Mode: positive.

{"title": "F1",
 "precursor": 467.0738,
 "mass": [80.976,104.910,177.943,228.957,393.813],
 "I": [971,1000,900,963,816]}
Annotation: Best ion formula, uncertain: C22H20KO9+. This ion alone may not settle the call. tR 1.8 min. Energy setting: 23.

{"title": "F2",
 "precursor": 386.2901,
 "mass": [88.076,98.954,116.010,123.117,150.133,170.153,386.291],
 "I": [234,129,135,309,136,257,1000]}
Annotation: Best ion formula, uncertain: C21H40NO5+. Likely class: Fatty Acyls. Confidence 0.74. The spectrum may be mixed. tR 1.7 min. Energy setting: 23.
Ranked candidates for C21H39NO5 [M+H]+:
- COC(=O)CCCCCCCCC(=O)OC1CC(C)(C)N(OC)C(C)(C)C1 18%
- something else 82%
Assigned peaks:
- 386.291 C21H40NO5+ (precursor)
- 170.153 C10H20NO+
- 123.117 C9H15+
- 88.076 C4H10NO+

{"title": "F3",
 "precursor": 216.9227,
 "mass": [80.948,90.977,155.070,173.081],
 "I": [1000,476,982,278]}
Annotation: Likely salt cluster ion: C2H2O4ClNa4+. Confidence 0.97. The spectrum may be mixed. tR 1.6 min. Energy setting: 23.

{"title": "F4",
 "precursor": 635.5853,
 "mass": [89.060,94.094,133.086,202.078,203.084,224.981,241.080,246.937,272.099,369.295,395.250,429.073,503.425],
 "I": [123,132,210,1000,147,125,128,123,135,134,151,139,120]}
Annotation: Unknown. tR 1.5 min. Energy setting: 23.

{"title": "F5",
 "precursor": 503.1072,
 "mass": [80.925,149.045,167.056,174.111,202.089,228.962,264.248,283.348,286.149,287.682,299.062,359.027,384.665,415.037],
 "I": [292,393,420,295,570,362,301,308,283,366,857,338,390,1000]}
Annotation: Likely siloxane background ion. A better scan would help confirm this. Confidence 0.93. tR 0.2 min. Energy setting: 23.

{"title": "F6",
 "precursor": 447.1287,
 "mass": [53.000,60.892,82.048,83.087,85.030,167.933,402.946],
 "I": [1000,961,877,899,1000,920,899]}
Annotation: Best ion formula, uncertain: C22H23O10+. This ion alone may not settle the call. The spectrum may be mixed. tR 1.9 min. Energy setting: 23.

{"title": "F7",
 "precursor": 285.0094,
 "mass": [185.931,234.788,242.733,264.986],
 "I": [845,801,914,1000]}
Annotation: Likely inorganic or metal-containing ion. Confidence 0.65. The spectrum may be mixed. tR 1.1 min. Energy setting: 23.

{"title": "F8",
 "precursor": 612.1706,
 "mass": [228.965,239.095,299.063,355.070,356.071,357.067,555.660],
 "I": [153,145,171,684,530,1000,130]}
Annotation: Best ion formula, uncertain: C30H30NO13+. This ion alone may not settle the call. tR 1.8 min. Energy setting: 23.

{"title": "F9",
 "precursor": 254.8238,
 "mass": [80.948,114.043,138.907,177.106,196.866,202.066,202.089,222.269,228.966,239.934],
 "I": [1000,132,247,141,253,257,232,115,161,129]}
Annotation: Likely salt cluster ion: Cl4Na5+. Confidence 0.97. tR 1.4 min. Energy setting: 23.

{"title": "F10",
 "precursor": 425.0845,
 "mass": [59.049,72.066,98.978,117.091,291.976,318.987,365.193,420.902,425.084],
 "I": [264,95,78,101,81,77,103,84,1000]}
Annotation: Likely inorganic or metal-containing ion. A better scan would help confirm this. Confidence 0.78. The spectrum may be mixed. tR 1.8 min. Energy setting: 23.

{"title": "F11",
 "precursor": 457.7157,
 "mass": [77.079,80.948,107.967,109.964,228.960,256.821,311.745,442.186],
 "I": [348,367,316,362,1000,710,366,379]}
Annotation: Likely inorganic or metal-containing ion. Confidence 0.65. tR 1.5 min. Energy setting: 23.

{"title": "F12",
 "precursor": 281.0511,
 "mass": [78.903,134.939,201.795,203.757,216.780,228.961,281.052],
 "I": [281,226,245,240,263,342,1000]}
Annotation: Likely inorganic or metal-containing ion. Confidence 0.65. tR 0.9 min. Energy setting: 23.

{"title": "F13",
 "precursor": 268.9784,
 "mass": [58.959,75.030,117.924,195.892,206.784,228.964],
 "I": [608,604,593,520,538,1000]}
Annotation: Likely inorganic or metal-containing ion. Confidence 0.65. tR 1.1 min. Energy setting: 23.

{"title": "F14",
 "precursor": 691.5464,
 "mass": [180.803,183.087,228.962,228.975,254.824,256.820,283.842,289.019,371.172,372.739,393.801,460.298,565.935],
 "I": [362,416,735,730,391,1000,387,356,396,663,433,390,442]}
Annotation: Likely inorganic or metal-containing ion. Confidence 0.65. tR 1.5 min. Energy setting: 23.

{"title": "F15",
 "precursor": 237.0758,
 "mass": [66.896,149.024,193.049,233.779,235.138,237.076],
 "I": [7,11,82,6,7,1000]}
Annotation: Best ion formula, uncertain: C12H13O5+. Confidence 0.83. tR 1.8 min. Energy setting: 23.
Ranked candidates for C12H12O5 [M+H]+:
- 2-ethenoxyethyl 1,3-benzodioxole-5-carboxylate, C=COCCOC(=O)c1ccc2c(c1)OCO2 14%
- O=C1OCCOCCOC(=O)c2cccc1c2 5%
- 8-methoxy-5-(methoxymethoxy)chromen-2-one, COCOc1ccc(OC)c2oc(=O)ccc12 5%
- something else 76%
Assigned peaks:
- 237.076 C12H13O5+ (precursor)
- 193.049 C10H9O4+ (C2H4O lost)
- 149.024 C8H5O3+ (C4H8O2 lost)

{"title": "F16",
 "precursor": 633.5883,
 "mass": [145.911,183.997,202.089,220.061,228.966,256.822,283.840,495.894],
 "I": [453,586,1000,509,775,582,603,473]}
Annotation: Likely inorganic or metal-containing ion. Confidence 0.65. tR 1.4 min. Energy setting: 23.

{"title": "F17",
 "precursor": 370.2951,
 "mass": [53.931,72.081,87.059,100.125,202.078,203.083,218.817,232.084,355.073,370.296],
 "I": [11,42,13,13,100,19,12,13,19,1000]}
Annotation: Best ion formula, uncertain: C21H40NO4+. A better scan would help confirm this. tR 1.6 min. Energy setting: 23.

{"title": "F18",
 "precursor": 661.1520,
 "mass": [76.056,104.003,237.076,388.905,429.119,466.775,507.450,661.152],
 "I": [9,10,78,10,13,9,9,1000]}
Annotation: Best ion formula, uncertain: C32H30NaO14+. Confidence 0.57. tR 1.8 min. Energy setting: 23.
Ranked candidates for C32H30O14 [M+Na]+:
- O=C(OCCO)c1ccc(C(=O)OCCOC(=O)c2ccc(C(=O)OCCOC(=O)c3ccc(C(=O)OCCO)cc3)cc2)cc1 12%
- something else 88%
Assigned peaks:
- 661.152 C32H30NaO14+ (precursor)
- 429.119 C22H21O9+
- 237.076 C12H13O5+

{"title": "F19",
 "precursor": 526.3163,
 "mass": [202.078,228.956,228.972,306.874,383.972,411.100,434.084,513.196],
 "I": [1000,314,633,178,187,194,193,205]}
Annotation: Ranked ion formulas (unconfirmed): C26H49NNaO6S+ 0.09. tR 1.1 min. Energy setting: 23.

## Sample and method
Organism or sample type: Homo sapiens
MS platform: Thermo Orbitrap Exploris 240
Time: 72 hours post infection
Strain: HFF-hTERT fibroblasts
Material: cultured fibroblast cells
Treatment: mock infection
This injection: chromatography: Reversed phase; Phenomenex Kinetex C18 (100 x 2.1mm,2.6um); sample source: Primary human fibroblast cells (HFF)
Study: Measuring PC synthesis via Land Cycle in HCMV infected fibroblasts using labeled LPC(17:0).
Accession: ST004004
